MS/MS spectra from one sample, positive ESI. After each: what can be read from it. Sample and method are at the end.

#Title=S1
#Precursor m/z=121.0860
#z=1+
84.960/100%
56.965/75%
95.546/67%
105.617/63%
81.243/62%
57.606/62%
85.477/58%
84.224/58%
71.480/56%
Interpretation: Tentative composition C5H13O3+. Some main peaks are unassigned, so the spectrum may be mixed. The spectrum may be mixed. Eluted at 7.2 min. Collision energy 35.

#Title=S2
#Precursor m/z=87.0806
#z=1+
69.070/100% [C5H9+ (loss of H2O)]
87.081/30% [C5H11O+ (precursor)]
56.944/27%
66.487/27%
Interpretation: Composition C5H11O+; not identified further. Eluted at 7.2 min. Collision energy 35.
Ranked candidates for C5H10O [M+H]+: Cyclopentanol, OC1CCCC1 0.07; 2-methyl-3-buten-2-ol, C=CC(C)(C)O 0.06; something else 0.87

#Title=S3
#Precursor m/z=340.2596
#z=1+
322.250/100% [C18H32N3O2+ (loss of H2O)]
340.260/89% [C18H34N3O3+ (precursor)]
114.092/54% [C6H12NO+]
96.081/48% [C6H10N+]
209.165/39% [C12H21N2O+ (loss of C6H13NO2)]
113.107/25% [C6H13N2+]
227.176/21% [C12H23N2O2+ (loss of C6H11NO)]
120.870/14%
274.046/14%
95.077/13%
Interpretation: [M+H]+ of C18H33N3O3, probably O=C1CCCCCNC(=O)CCCCCNC(=O)CCCCCN1. Likely class: Lactams. Eluted at 7.2 min. Collision energy 35.
Ranked candidates for C18H33N3O3 [M+H]+: O=C1CCCCCNC(=O)CCCCCNC(=O)CCCCCN1 0.74; something else 0.26

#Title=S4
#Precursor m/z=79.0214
63.998/100%
79.022/82% [C2H7OS+ (precursor)]
61.011/21% [C2H5S+ (loss of H2O)]
62.019/8%
61.012/6%
69.713/6%
72.830/5%
66.558/5%
62.990/4% [CH3OS+ (loss of CH4)]
55.908/4%
Interpretation: [M+H]+ of C2H6OS, probably Dimethyl sulfoxide, C[S+](C)[O-]. A better scan would help confirm this. Eluted at 7.2 min. Collision energy 35.
Ranked candidates for C2H6OS [M+H]+: Dimethyl sulfoxide, C[S+](C)[O-] 0.84; something else 0.16

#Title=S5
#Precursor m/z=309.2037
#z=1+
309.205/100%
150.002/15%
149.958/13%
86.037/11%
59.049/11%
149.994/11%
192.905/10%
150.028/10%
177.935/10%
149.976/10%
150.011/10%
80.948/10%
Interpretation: Composition C16H30NaO4+; not identified further. This ion alone may not settle the call. Eluted at 7.2 min. Collision energy 35.

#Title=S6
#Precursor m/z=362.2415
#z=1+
362.242/100% [C18H33N3NaO3+ (precursor)]
72.081/21% [C4H10N+]
88.076/10% [C4H10NO+]
225.214/8%
86.097/8% [C5H12N+]
81.981/7%
53.903/7%
81.988/5%
Interpretation: [M+Na]+ of C18H33N3O3, probably O=C1CCCCCNC(=O)CCCCCNC(=O)CCCCCN1. Likely class: Lactams. This ion alone may not settle the call. Eluted at 7.2 min. Collision energy 35.

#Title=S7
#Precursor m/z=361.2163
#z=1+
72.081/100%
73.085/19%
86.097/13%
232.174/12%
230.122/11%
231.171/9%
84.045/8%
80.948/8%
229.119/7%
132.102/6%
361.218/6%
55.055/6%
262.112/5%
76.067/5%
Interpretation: Tentative composition C16H30N3O6+. The selected precursor is its M+1 isotope peak. Eluted at 7.2 min. Collision energy 35.

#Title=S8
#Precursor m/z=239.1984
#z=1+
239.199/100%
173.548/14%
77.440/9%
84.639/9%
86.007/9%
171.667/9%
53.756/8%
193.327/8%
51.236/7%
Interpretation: Reads as siloxane background ion. A better scan would help confirm this. Eluted at 7.2 min. Collision energy 35.

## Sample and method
Species: Vibrio cholerae
MS platform: Thermo Fusion Orbitrap
Study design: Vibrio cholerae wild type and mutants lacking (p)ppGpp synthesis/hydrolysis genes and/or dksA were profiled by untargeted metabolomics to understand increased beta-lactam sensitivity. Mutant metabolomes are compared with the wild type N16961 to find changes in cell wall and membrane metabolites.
Method: rp pos
Strain: N16961 background
Material: bacterial cells
Sample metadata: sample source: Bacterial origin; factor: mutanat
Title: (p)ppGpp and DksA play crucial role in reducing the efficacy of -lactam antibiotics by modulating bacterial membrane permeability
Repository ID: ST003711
